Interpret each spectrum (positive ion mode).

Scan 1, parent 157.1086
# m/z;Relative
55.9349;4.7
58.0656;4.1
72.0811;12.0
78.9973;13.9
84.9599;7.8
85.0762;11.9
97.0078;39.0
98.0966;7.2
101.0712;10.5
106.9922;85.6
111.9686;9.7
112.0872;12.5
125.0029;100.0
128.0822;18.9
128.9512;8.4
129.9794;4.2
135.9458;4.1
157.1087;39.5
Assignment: Composition C6H13N4O+; not identified further. Another ion of the same compound would help confirm this. Much of the strong signal is not assigned to this ion. Elutes at 0.3 min.

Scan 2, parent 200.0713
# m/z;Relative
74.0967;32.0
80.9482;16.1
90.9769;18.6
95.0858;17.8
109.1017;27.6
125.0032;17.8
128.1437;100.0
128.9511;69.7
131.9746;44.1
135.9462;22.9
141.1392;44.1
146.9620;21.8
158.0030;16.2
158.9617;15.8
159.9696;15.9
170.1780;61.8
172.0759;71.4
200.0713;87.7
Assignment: Best ion formula, uncertain: C12H10NO2+. This spectrum alone may not be enough to confirm it. Much of the strong signal is not assigned to this ion. Elutes at 4.4 min.

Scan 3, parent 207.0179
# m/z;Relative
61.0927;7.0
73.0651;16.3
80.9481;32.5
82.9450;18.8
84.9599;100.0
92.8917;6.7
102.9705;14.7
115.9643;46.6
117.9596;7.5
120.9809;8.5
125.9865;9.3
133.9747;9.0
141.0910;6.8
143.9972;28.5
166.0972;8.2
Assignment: Reads as inorganic or metal-containing ion. Estimated probability 0.80. Elutes at 6.4 min.

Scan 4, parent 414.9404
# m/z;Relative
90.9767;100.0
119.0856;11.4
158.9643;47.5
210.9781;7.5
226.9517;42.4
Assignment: Reads as inorganic or metal-containing ion. Estimated probability 0.80. Elutes at 8.2 min.

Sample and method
Instrument: Q Exactive
Study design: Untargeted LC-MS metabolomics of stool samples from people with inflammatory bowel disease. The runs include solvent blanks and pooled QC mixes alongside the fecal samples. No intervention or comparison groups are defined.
This injection: run type: blank
Data set: IBD Stool Samples Metabolomics
